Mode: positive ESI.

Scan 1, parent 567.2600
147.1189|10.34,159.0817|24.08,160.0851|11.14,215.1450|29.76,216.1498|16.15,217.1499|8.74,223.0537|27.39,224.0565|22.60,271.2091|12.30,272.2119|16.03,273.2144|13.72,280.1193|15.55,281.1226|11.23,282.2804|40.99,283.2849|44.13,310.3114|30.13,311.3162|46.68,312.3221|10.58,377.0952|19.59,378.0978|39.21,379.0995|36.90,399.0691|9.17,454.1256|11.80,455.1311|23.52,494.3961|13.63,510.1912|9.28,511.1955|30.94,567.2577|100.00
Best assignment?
Mass differences fit C4H8 to 511.1955. Formula: undetermined. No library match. Retention time: 54.2 min.

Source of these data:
Organism or sample type: Mus musculus
MS platform: LTQ Orbitrap Velos
Preparation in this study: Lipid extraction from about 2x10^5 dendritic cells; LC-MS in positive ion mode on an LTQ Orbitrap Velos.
Sample: method: lipidomics, positive mode, LTQ Orbitrap Velos; material: dendritic cells; time: 0 h; treatment: untreated
Data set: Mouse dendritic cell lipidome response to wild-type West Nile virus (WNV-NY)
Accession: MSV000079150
